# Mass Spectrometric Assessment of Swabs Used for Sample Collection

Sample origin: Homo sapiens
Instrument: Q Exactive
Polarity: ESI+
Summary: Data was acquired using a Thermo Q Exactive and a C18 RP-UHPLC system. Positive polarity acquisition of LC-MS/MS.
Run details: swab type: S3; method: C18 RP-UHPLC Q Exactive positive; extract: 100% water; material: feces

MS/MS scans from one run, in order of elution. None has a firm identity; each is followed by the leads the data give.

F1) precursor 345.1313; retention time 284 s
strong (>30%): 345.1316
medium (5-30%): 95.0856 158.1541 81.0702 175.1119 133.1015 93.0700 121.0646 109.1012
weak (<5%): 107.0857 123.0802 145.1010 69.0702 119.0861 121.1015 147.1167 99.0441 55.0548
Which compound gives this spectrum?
Best ion formula, uncertain: C17H22NaO6+.
Annotated peaks: 345.1316 = C17H22NaO6+ precursor | 175.1119 = C12H15O+ | 147.1167 = C11H15+ | 145.1010 = C11H13+ | 133.1015 = C10H13+ | 123.0802 = C8H11O+ | 121.1015 = C9H13+ | 121.0646 = C8H9O+ | 119.0861 = C9H11+ | 109.1012 = C8H13+ | 107.0857 = C8H11+ | 99.0441 = C5H7O2+ | 95.0856 = C7H11+ | 93.0700 = C7H9+ | 81.0702 = C6H9+ | 69.0702 = C5H9+ | 55.0548 = C4H7+

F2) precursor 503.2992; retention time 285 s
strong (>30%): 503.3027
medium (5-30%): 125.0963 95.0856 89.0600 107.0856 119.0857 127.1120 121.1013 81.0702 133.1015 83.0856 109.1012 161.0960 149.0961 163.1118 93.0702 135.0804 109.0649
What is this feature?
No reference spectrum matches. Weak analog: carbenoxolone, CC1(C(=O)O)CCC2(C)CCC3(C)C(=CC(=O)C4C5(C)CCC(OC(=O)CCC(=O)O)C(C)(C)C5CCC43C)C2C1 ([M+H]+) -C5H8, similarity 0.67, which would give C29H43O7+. Ranked ion formulas (unconfirmed): C29H43O7+ 0.46. By mass alone: 163.1118 C11H15O+, 149.0961 C10H13O+, 135.0804 C9H11O+, 133.1015 C10H13+, 127.1120 C8H15O+, 125.0963 C8H13O+, 121.1013 C9H13+, 119.0857 C9H11+, 109.1012 C8H13+, 109.0649 C7H9O+, 107.0856 C8H11+, 95.0856 C7H11+, 93.0702 C7H9+, 89.0600 C4H9O2+, 83.0856 C6H11+, 81.0702 C6H9+. Possible markers: 89.0600 (polyethylene glycol unit).

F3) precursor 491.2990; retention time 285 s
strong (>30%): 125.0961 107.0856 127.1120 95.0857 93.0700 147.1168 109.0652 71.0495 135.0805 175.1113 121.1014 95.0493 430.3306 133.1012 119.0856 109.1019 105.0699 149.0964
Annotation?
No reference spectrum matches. No confident formula. By mass alone: 149.0964 C10H13O+, 147.1168 C11H15+, 135.0805 C9H11O+, 133.1012 C10H13+, 127.1120 C8H15O+, 125.0961 C8H13O+, 121.1014 C9H13+, 119.0856 C9H11+, 109.1019 C8H13+, 109.0652 C7H9O+, 107.0856 C8H11+, 105.0699 C8H9+, 95.0857 C7H11+, 95.0493 C6H7O+, 93.0700 C7H9+, 71.0495 C4H7O+.

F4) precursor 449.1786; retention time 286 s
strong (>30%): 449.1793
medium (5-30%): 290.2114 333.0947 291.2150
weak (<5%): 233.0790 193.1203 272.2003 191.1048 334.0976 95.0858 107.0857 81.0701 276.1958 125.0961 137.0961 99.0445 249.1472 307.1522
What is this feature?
Best ion formula, uncertain: C21H30NaO9+. A better scan would help confirm this.

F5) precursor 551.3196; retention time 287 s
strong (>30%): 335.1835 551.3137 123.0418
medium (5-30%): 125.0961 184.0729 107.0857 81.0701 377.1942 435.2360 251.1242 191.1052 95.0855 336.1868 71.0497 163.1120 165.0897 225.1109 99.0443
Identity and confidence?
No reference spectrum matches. No confident formula. By mass alone: 163.1120 C11H15O+, 125.0961 C8H13O+, 107.0857 C8H11+, 99.0443 C5H7O2+, 95.0855 C7H11+, 81.0701 C6H9+, 71.0497 C4H7O+.

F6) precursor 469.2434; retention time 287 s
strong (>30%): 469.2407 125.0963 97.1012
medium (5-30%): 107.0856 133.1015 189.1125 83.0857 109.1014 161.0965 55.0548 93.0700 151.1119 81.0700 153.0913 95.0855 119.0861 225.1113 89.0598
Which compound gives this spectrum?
Best ion formula, uncertain: C22H38NaO9+.
Annotated peaks: 469.2407 = C22H38NaO9+ precursor | 189.1125 = C9H17O4+ | 161.0965 = C11H13O+ | 153.0913 = C9H13O2+ | 151.1119 = C10H15O+ | 133.1015 = C10H13+ | 125.0963 = C8H13O+ | 119.0861 = C9H11+ | 109.1014 = C8H13+ | 107.0856 = C8H11+ | 97.1012 = C7H13+ | 95.0855 = C7H11+ | 93.0700 = C7H9+ | 89.0598 = C4H9O2+ | 83.0857 = C6H11+ | 81.0700 = C6H9+ | 55.0548 = C4H7+

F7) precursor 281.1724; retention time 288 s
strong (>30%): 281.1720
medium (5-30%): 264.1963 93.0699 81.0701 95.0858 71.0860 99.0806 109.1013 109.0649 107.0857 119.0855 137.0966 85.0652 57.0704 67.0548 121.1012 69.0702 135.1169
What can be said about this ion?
Ion formula C14H26NaO4+; adduct and structure open. A better scan would help confirm this.
Annotated peaks: 281.1720 = C14H26NaO4+ precursor | 137.0966 = C9H13O+ | 135.1169 = C10H15+ | 121.1012 = C9H13+ | 119.0855 = C9H11+ | 109.1013 = C8H13+ | 109.0649 = C7H9O+ | 107.0857 = C8H11+ | 99.0806 = C6H11O+ | 95.0858 = C7H11+ | 93.0699 = C7H9+ | 85.0652 = C5H9O+ | 81.0701 = C6H9+ | 71.0860 = C5H11+ | 69.0702 = C5H9+ | 67.0548 = C5H7+ | 57.0704 = C4H9+
Chance of each structure for C14H26O4 [M+Na]+: Tetradecanedioic acid, O=C(O)CCCCCCCCCCCCC(=O)O: 0.14 | other: 0.86

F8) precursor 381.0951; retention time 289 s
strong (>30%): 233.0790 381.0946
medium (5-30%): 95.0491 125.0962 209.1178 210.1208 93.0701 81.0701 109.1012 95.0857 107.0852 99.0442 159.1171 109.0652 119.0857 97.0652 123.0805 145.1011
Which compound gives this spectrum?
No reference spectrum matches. Ranked ion formulas (unconfirmed): C14H22O10P+ 0.31. By mass alone: 159.1171 C12H15+, 145.1011 C11H13+, 125.0962 C8H13O+, 123.0805 C8H11O+, 119.0857 C9H11+, 109.1012 C8H13+, 109.0652 C7H9O+, 107.0852 C8H11+, 99.0442 C5H7O2+, 97.0652 C6H9O+, 95.0857 C7H11+, 95.0491 C6H7O+, 93.0701 C7H9+, 81.0701 C6H9+.

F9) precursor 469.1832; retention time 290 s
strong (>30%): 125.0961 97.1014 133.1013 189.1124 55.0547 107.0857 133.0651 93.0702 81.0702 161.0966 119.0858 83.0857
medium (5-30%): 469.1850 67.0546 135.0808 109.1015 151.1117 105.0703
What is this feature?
Best ion formula, uncertain: C24H30NaO8+. A better scan would help confirm this.
Annotated peaks: 469.1850 = C24H30NaO8+ precursor | 189.1124 = C9H17O4+ | 161.0966 = C11H13O+ | 151.1117 = C10H15O+ | 135.0808 = C9H11O+ | 133.1013 = C10H13+ | 133.0651 = C9H9O+ | 125.0961 = C8H13O+ | 119.0858 = C9H11+ | 109.1015 = C8H13+ | 107.0857 = C8H11+ | 105.0703 = C8H9+ | 97.1014 = C7H13+ | 93.0702 = C7H9+ | 83.0857 = C6H11+ | 81.0702 = C6H9+ | 67.0546 = C5H7+ | 55.0547 = C4H7+

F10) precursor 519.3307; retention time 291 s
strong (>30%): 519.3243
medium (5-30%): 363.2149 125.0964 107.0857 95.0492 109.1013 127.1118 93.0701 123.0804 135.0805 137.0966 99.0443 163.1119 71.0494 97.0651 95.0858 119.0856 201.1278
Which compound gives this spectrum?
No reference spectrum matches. No confident formula. By mass alone: 163.1119 C11H15O+, 137.0966 C9H13O+, 135.0805 C9H11O+, 127.1118 C8H15O+, 125.0964 C8H13O+, 123.0804 C8H11O+, 119.0856 C9H11+, 109.1013 C8H13+, 107.0857 C8H11+, 99.0443 C5H7O2+, 97.0651 C6H9O+, 95.0858 C7H11+, 95.0492 C6H7O+, 93.0701 C7H9+, 71.0494 C4H7O+.

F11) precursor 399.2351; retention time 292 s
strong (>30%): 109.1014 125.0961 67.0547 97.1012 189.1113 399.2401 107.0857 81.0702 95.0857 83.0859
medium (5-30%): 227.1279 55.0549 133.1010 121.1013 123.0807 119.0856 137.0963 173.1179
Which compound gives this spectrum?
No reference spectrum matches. Ranked ion formulas (unconfirmed): C19H36NaO7+ 0.26. By mass alone: 173.1179 C9H17O3+, 137.0963 C9H13O+, 133.1010 C10H13+, 125.0961 C8H13O+, 123.0807 C8H11O+, 121.1013 C9H13+, 119.0856 C9H11+, 109.1014 C8H13+, 107.0857 C8H11+, 97.1012 C7H13+, 95.0857 C7H11+, 83.0859 C6H11+, 81.0702 C6H9+, 67.0547 C5H7+, 55.0549 C4H7+.

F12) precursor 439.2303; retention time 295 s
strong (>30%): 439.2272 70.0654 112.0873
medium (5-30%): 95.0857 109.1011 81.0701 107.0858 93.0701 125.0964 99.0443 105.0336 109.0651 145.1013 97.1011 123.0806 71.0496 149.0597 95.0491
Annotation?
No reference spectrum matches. Ranked ion formulas (unconfirmed): C19H31N6O6+ 0.30. By mass alone: 145.1013 C11H13+, 125.0964 C8H13O+, 123.0806 C8H11O+, 112.0873 C5H10N3+, 109.1011 C8H13+, 109.0651 C7H9O+, 107.0858 C8H11+, 99.0443 C5H7O2+, 97.1011 C7H13+, 95.0857 C7H11+, 95.0491 C6H7O+, 93.0701 C7H9+, 81.0701 C6H9+, 71.0496 C4H7O+, 70.0654 C4H8N+. Possible markers: 70.0654 (proline immonium).

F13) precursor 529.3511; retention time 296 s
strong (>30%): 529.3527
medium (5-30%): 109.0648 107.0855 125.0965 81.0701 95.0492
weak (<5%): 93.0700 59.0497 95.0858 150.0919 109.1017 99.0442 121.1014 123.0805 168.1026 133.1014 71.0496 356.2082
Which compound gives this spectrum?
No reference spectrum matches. No confident formula. By mass alone: 168.1026 C9H14NO2+, 150.0919 C9H12NO+, 133.1014 C10H13+, 125.0965 C8H13O+, 123.0805 C8H11O+, 121.1014 C9H13+, 109.1017 C8H13+, 109.0648 C7H9O+, 107.0855 C8H11+, 99.0442 C5H7O2+, 95.0858 C7H11+, 95.0492 C6H7O+, 93.0700 C7H9+, 81.0701 C6H9+, 71.0496 C4H7O+, 59.0497 C3H7O+.

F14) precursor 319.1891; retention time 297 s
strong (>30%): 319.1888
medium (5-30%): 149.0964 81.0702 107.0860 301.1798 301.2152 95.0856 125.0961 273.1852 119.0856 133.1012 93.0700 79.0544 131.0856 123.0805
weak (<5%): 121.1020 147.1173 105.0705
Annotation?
Ion C17H28NaO4+, likely [M+Na]+ of C17H28O4; structure open.
Annotated peaks: 319.1888 = C17H28NaO4+ precursor | 149.0964 = C10H13O+ | 147.1173 = C11H15+ | 133.1012 = C10H13+ | 131.0856 = C10H11+ | 125.0961 = C8H13O+ | 123.0805 = C8H11O+ | 121.1020 = C9H13+ | 119.0856 = C9H11+ | 107.0860 = C8H11+ | 105.0705 = C8H9+ | 95.0856 = C7H11+ | 93.0700 = C7H9+ | 81.0702 = C6H9+ | 79.0544 = C6H7+

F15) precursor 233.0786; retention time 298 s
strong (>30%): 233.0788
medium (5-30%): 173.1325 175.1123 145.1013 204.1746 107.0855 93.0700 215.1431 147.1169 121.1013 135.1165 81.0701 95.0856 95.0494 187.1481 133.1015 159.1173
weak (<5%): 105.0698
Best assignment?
Best ion formula, uncertain: C11H14NaO4+.
Annotated peaks: 233.0788 = C11H14NaO4+ precursor | 121.1013 = C9H13+ | 107.0855 = C8H11+ | 105.0698 = C8H9+ | 95.0856 = C7H11+ | 95.0494 = C6H7O+ | 93.0700 = C7H9+ | 81.0701 = C6H9+

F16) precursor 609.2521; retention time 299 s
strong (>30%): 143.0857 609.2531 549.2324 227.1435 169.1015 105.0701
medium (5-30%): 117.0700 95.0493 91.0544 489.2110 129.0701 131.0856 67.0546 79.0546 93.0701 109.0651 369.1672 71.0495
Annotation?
Ion C28H42NaO13+, likely [M+Na]+ of C28H42O13; structure open.
Annotated peaks: 609.2531 = C28H42NaO13+ precursor | 549.2324 = C26H38NaO11+ | 369.1672 = C20H26NaO5+ | 227.1435 = C16H19O+ | 169.1015 = C13H13+ | 143.0857 = C11H11+ | 131.0856 = C10H11+ | 129.0701 = C10H9+ | 117.0700 = C9H9+ | 109.0651 = C7H9O+ | 105.0701 = C8H9+ | 95.0493 = C6H7O+ | 93.0701 = C7H9+ | 91.0544 = C7H7+ | 79.0546 = C6H7+ | 71.0495 = C4H7O+ | 67.0546 = C5H7+

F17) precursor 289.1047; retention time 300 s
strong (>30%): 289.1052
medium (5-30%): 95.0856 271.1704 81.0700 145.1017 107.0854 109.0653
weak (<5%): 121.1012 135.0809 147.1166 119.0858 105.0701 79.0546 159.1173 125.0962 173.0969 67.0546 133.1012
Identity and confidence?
Ion C14H18NaO5+, likely [M+Na]+ of C14H18O5; structure open.
Annotated peaks: 289.1052 = C14H18NaO5+ precursor | 173.0969 = C12H13O+ | 159.1173 = C12H15+ | 147.1166 = C11H15+ | 145.1017 = C11H13+ | 135.0809 = C9H11O+ | 133.1012 = C10H13+ | 125.0962 = C8H13O+ | 121.1012 = C9H13+ | 119.0858 = C9H11+ | 109.0653 = C7H9O+ | 107.0854 = C8H11+ | 105.0701 = C8H9+ | 95.0856 = C7H11+ | 81.0700 = C6H9+ | 79.0546 = C6H7+ | 67.0546 = C5H7+

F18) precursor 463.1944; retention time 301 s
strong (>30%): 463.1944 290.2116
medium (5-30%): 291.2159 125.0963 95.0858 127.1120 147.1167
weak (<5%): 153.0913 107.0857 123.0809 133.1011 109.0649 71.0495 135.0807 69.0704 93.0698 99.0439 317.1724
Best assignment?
Best ion formula, uncertain: C22H32NaO9+. A better scan would help confirm this.

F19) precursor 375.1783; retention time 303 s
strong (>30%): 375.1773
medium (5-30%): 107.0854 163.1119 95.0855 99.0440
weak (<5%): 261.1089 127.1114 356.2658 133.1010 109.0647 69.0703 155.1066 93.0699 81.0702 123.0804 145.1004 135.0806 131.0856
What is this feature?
Best ion formula, uncertain: C19H28NaO6+. A better scan would help confirm this.
Annotated peaks: 375.1773 = C19H28NaO6+ precursor | 163.1119 = C11H15O+ | 155.1066 = C9H15O2+ | 145.1004 = C11H13+ | 135.0806 = C9H11O+ | 133.1010 = C10H13+ | 131.0856 = C10H11+ | 127.1114 = C8H15O+ | 123.0804 = C8H11O+ | 109.0647 = C7H9O+ | 107.0854 = C8H11+ | 99.0440 = C5H7O2+ | 95.0855 = C7H11+ | 93.0699 = C7H9+ | 81.0702 = C6H9+ | 69.0703 = C5H9+

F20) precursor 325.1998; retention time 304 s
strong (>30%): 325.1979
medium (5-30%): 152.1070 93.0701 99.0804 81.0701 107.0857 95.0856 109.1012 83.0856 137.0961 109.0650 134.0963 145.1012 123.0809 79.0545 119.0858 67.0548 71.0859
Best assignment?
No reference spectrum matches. No confident formula. By mass alone: 152.1070 C9H14NO+, 145.1012 C11H13+, 137.0961 C9H13O+, 134.0963 C9H12N+, 123.0809 C8H11O+, 119.0858 C9H11+, 109.1012 C8H13+, 109.0650 C7H9O+, 107.0857 C8H11+, 99.0804 C6H11O+, 95.0856 C7H11+, 93.0701 C7H9+, 83.0856 C6H11+, 81.0701 C6H9+, 79.0545 C6H7+, 71.0859 C5H11+, 67.0548 C5H7+.

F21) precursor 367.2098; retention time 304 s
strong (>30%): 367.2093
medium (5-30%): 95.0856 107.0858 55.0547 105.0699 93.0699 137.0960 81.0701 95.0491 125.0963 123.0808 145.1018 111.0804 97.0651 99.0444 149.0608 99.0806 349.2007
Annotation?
Best ion formula, uncertain: C18H32NaO6+. Another ion of the same compound would help confirm this.
Annotated peaks: 367.2093 = C18H32NaO6+ precursor | 149.0608 = C9H9O2+ | 145.1018 = C11H13+ | 137.0960 = C9H13O+ | 125.0963 = C8H13O+ | 123.0808 = C8H11O+ | 111.0804 = C7H11O+ | 107.0858 = C8H11+ | 105.0699 = C8H9+ | 99.0806 = C6H11O+ | 99.0444 = C5H7O2+ | 97.0651 = C6H9O+ | 95.0856 = C7H11+ | 95.0491 = C6H7O+ | 93.0699 = C7H9+ | 81.0701 = C6H9+ | 55.0547 = C4H7+

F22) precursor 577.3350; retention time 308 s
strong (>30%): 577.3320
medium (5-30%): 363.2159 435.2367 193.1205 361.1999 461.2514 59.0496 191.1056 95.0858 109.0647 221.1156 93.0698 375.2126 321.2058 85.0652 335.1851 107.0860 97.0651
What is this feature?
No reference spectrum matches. No confident formula. By mass alone: 109.0647 C7H9O+, 107.0860 C8H11+, 97.0651 C6H9O+, 95.0858 C7H11+, 93.0698 C7H9+, 85.0652 C5H9O+, 59.0496 C3H7O+.

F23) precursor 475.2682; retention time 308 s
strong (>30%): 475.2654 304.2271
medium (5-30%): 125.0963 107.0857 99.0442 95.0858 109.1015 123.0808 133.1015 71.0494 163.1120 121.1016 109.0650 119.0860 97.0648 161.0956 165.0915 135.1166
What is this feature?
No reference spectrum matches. No confident formula. By mass alone: 165.0915 C10H13O2+, 163.1120 C11H15O+, 135.1166 C10H15+, 133.1015 C10H13+, 125.0963 C8H13O+, 123.0808 C8H11O+, 121.1016 C9H13+, 119.0860 C9H11+, 109.1015 C8H13+, 109.0650 C7H9O+, 107.0857 C8H11+, 99.0442 C5H7O2+, 97.0648 C6H9O+, 95.0858 C7H11+, 71.0494 C4H7O+.

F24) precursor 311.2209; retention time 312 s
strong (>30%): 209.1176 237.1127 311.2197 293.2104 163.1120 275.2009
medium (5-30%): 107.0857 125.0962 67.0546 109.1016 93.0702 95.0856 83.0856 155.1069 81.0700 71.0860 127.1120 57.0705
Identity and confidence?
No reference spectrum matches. No confident formula. Losses from the precursor: H2O to 293.2104, 2 H2O to 275.2009. By mass alone: 163.1120 C11H15O+, 155.1069 C9H15O2+, 127.1120 C8H15O+, 125.0962 C8H13O+, 109.1016 C8H13+, 107.0857 C8H11+, 95.0856 C7H11+, 93.0702 C7H9+, 83.0856 C6H11+, 81.0700 C6H9+, 71.0860 C5H11+, 67.0546 C5H7+, 57.0705 C4H9+.

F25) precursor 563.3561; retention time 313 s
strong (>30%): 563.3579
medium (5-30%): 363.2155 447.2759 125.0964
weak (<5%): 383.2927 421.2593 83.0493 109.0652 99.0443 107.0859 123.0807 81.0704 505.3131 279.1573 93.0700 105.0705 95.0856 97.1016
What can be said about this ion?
Ion C30H52NaO8+, likely [M+Na]+ of C30H52O8; structure open. A better scan would help confirm this.
Annotated peaks: 563.3579 = C30H52NaO8+ precursor | 505.3131 = C27H46NaO7+ | 421.2593 = C24H37O6+ | 383.2927 = C24H40NaO2+ | 363.2155 = C19H32NaO5+ | 279.1573 = C14H24NaO4+ | 125.0964 = C8H13O+ | 123.0807 = C8H11O+ | 109.0652 = C7H9O+ | 107.0859 = C8H11+ | 105.0705 = C8H9+ | 99.0443 = C5H7O2+ | 97.1016 = C7H13+ | 95.0856 = C7H11+ | 93.0700 = C7H9+ | 83.0493 = C5H7O+ | 81.0704 = C6H9+
Chance of each structure for C30H52O8 [M+Na]+: CC(C)(O)C=CCC(C)(O)C1CCC(C)(C2CCC(C3(C)CCC(C(C)(O)CC=CC(C)(C)OO)O3)O2)O1: 0.17 | other: 0.83
